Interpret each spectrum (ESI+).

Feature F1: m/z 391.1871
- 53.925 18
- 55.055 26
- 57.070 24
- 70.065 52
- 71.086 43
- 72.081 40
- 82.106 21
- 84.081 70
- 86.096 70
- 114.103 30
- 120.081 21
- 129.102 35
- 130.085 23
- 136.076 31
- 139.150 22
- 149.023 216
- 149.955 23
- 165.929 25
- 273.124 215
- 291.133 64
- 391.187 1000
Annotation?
Low-mass fragments fit 136.076 C8H10NO+, 129.102 C6H13N2O+, 120.081 C8H10N+, 114.103 C5H12N3+, 86.096 C5H12N+, 84.081 C5H10N+, 72.081 C4H10N+, 71.086 C5H11+, 70.065 C4H8N+, 57.070 C4H9+, 55.055 C4H7+. Often a marker: 86.096 (leucine or isoleucine immonium), 84.081 (lysine or pipecolate immonium), 70.065 (proline immonium); isomers are possible. Tentative formulas, best first: C20H27N2O6+ (score 0.12, explains 75%). tR 149 s.

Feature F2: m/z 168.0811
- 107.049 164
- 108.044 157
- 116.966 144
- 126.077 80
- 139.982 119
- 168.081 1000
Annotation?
Composition C12H10N+; not identified further. Possibly formed in the source. tR 128 s.

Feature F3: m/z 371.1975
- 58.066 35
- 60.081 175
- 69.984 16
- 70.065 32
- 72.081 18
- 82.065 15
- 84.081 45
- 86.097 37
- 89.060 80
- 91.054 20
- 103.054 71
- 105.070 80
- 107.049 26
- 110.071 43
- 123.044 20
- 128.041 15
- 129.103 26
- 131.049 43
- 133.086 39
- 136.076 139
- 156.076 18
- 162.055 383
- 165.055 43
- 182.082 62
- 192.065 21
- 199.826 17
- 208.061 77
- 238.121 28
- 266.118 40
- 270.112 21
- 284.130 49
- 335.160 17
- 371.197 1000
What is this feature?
Low-mass fragments fit 136.076 C8H10NO+, 133.086 C6H13O3+, 129.103 C6H13N2O+, 123.044 C7H7O2+, 110.071 C5H8N3+, 107.049 C7H7O+, 105.070 C8H9+, 103.054 C8H7+, 91.054 C7H7+, 89.060 C4H9O2+, 86.097 C5H12N+, 84.081 C5H10N+, 70.065 C4H8N+, 60.081 C3H10N+, 58.066 C3H8N+. Often a marker: 136.076 (tyrosine immonium), 89.060 (polyethylene glycol unit); isomers are possible. tR 142 s.

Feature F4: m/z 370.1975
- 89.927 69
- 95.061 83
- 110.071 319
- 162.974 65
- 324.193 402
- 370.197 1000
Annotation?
Likely formula C17H27N3O6 ([M+H]+, ion C17H28N3O6+). Class: Carboxylic acids and derivatives. Confidence 0.86. tR 120 s.
Peak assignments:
  370.197 precursor
  324.193 C16H26N3O4+
  110.071 C5H8N3+
  95.061 C5H7N2+
Possible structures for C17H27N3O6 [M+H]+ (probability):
  O=C(O)CCCCCCCCC(O)C(=O)NC(Cc1cnc[nH]1)C(=O)O (in silico) 0.09
  O=C(O)CCCCCCCC(O)CC(=O)NC(Cc1cnc[nH]1)C(=O)O (in silico) 0.05
  something else 0.86

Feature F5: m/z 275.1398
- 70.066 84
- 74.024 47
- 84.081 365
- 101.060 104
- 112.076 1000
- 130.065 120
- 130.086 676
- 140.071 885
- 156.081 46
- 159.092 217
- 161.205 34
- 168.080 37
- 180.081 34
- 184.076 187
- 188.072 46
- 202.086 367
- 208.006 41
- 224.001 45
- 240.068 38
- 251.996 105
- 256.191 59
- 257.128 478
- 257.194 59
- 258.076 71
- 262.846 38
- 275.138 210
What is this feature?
Likely formula C15H18N2O3 ([M+H]+, ion C15H19N2O3+). Confidence 0.90. tR 139 s.
Peak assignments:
  275.138 precursor
  257.128 C15H17N2O2+
  202.086 C12H12NO2+
  184.076 C12H10NO+
  159.092 C10H11N2+
  156.081 C11H10N+
  140.071 C7H10NO2+
  130.086 C6H12NO2+
  130.065 C9H8N+
  112.076 C6H10NO+
  101.060 C5H9O2+
  84.081 C5H10N+
  74.024 C2H4NO2+
  70.066 C4H8N+

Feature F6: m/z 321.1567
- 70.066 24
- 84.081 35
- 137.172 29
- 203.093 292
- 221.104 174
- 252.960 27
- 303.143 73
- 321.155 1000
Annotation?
Likely formula C15H20N4O4 ([M+H]+, ion C15H21N4O4+). Confidence 0.74. tR 125 s.
Peak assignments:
  321.155 precursor
  221.104 C10H13N4O2+
  203.093 C10H11N4O+
  84.081 C5H10N+
  70.066 C4H8N+

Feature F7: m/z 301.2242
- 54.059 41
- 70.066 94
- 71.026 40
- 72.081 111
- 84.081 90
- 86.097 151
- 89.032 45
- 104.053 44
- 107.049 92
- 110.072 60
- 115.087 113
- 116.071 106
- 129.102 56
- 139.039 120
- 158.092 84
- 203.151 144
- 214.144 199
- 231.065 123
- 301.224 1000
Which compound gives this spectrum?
Low-mass fragments fit 158.092 C6H12N3O2+, 116.071 C5H10NO2+, 115.087 C5H11N2O+, 107.049 C7H7O+, 86.097 C5H12N+, 84.081 C5H10N+, 72.081 C4H10N+, 70.066 C4H8N+. Often a marker: 86.097 (leucine or isoleucine immonium), 84.081 (lysine or pipecolate immonium), 70.066 (proline immonium); isomers are possible. Tentative formulas, best first: C14H29N4O3+ (score 0.16, explains 78%). tR 144 s.

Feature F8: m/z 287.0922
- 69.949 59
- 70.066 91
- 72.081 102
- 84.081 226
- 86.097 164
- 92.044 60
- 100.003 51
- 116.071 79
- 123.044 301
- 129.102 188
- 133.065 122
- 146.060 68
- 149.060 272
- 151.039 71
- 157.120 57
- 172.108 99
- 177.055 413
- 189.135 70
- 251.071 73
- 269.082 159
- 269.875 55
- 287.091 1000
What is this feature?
Precursor loses H2O to 269.082, 2 H2O to 251.071. Low-mass fragments fit 172.108 C7H14N3O2+, 129.102 C6H13N2O+, 123.044 C7H7O2+, 116.071 C5H10NO2+, 100.003 C3H2NO3+, 86.097 C5H12N+, 84.081 C5H10N+, 72.081 C4H10N+, 70.066 C4H8N+. Often a marker: 86.097 (leucine or isoleucine immonium), 84.081 (lysine or pipecolate immonium), 70.066 (proline immonium); isomers are possible. Tentative formulas, best first: C9H15N6O3S+ (score 0.16, explains 86%). tR 133 s.

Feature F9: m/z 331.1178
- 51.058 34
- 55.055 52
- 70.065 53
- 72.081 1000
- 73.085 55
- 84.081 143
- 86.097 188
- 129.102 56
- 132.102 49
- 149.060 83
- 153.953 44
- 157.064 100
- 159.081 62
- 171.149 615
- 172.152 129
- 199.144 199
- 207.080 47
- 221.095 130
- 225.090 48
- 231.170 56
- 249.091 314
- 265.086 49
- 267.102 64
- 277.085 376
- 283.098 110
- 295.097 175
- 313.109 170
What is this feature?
Precursor loses H2O to 313.109, 2 H2O to 295.097. Low-mass fragments fit 171.149 C9H19N2O+, 129.102 C6H13N2O+, 86.097 C5H12N+, 84.081 C5H10N+, 72.081 C4H10N+, 70.065 C4H8N+, 55.055 C4H7+. Often a marker: 86.097 (leucine or isoleucine immonium); isomers are possible. Tentative formulas, best first: C11H19N6O4S+ (score 0.22, explains 90%). tR 143 s.

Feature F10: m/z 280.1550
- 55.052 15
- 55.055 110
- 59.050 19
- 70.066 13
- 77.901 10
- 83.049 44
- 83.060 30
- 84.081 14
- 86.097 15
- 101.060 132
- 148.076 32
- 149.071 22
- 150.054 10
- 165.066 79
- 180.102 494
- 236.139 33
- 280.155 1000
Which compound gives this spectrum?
Tentative composition C15H22NO4+. Confidence 0.74. tR 128 s.
Peak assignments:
  280.155 precursor
  180.102 C10H14NO2+
  148.076 C9H10NO+
  101.060 C5H9O2+
  83.049 C5H7O+
  55.055 C4H7+

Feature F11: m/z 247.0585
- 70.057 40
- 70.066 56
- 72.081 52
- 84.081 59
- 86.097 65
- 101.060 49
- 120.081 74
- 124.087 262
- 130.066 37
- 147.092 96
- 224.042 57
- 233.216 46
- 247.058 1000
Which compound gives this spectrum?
Low-mass fragments fit 124.087 C6H10N3+, 101.060 C5H9O2+, 86.097 C5H12N+, 84.081 C5H10N+, 72.081 C4H10N+, 70.066 C4H8N+. Often a marker: 86.097 (leucine or isoleucine immonium), 84.081 (lysine or pipecolate immonium), 70.066 (proline immonium); isomers are possible. tR 138 s.

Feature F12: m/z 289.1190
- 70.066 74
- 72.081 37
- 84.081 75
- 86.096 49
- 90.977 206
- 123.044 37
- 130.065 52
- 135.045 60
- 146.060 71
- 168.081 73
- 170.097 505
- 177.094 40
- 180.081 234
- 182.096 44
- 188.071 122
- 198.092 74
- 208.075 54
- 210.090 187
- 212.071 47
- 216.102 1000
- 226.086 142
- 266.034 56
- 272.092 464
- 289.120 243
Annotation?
Likely formula C15H16N2O4 ([M+H]+, ion C15H17N2O4+). Confidence 0.89. tR 131 s.
Peak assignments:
  289.120 precursor
  272.092 C15H14NO4+
  226.086 C14H12NO2+
  216.102 C13H14NO2+
  212.071 C13H10NO2+
  210.090 C14H12NO+
  208.075 C14H10NO+
  198.092 C13H12NO+
  188.071 C11H10NO2+
  182.096 C13H12N+
  180.081 C13H10N+
  170.097 C12H12N+
  168.081 C12H10N+
  146.060 C9H8NO+
  135.045 C8H7O2+
  130.065 C9H8N+
  86.096 C5H12N+
  84.081 C5H10N+
  70.066 C4H8N+
Possible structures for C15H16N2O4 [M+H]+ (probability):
  O=C(O)CCC1NC(C(=O)O)Cc2c1[nH]c1ccccc21 0.27
  something else 0.73

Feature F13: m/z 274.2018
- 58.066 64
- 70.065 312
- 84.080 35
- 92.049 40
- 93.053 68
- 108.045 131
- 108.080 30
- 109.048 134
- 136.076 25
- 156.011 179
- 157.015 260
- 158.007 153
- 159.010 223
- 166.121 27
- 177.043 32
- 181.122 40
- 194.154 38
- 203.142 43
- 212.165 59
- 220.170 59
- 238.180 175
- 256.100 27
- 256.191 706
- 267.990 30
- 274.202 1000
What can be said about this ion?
Likely formula C14H27NO4 ([M+H]+, ion C14H28NO4+). Confidence 0.83. tR 142 s.
Peak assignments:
  274.202 precursor
  256.191 C14H26NO3+
  238.180 C14H24NO2+
  220.170 C14H22NO+
  212.165 C12H22NO2+
  194.154 C12H20NO+
  181.122 C11H17O2+
  108.080 C7H10N+
  108.045 C6H6NO+
  92.049 C6H6N+
  84.080 C5H10N+
  70.065 C4H8N+
  58.066 C3H8N+

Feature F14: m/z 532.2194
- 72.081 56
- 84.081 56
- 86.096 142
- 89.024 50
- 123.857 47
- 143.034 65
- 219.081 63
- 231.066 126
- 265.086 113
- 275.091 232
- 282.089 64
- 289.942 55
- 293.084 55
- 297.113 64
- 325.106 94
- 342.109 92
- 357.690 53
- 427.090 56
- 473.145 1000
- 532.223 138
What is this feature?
Precursor loses C3H9N to 473.145. Low-mass fragments fit 86.096 C5H12N+, 84.081 C5H10N+, 72.081 C4H10N+. Tentative formulas, best first: C22H41NNaO8P2+ (score 0.15, explains 89%); C27H34NO10+ (score 0.09, explains 81%). tR 147 s.

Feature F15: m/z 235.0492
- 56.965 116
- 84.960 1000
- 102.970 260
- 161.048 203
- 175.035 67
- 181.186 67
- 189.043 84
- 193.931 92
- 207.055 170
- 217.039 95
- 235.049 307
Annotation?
Likely inorganic or metal-containing ion. Confidence 0.80. tR 111 s.

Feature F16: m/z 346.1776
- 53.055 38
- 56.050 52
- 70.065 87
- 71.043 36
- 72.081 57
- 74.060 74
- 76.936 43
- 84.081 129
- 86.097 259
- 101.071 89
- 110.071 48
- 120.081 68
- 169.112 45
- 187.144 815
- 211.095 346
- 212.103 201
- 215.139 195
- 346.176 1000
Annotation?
Tentative composition C18H24N3O4+. Confidence 0.60. tR 148 s.
Peak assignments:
  346.176 precursor
  215.139 C10H19N2O3+
  212.103 C9H14N3O3+
  211.095 C9H13N3O3+•
  187.144 C9H19N2O2+
  120.081 C8H10N+
  110.071 C5H8N3+
  101.071 C4H9N2O+
  86.097 C5H12N+
  84.081 C5H10N+
  74.060 C3H8NO+
  72.081 C4H10N+
  70.065 C4H8N+
  56.050 C3H6N+

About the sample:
Species: Homo sapiens
Instrument: Q Exactive
Material: feces
Time: 14 days after diet start
Treatment: Rox diet
Clinical group: rheumatoid arthritis
Data set: Pilot Data - Human Rheumatoid arthritis
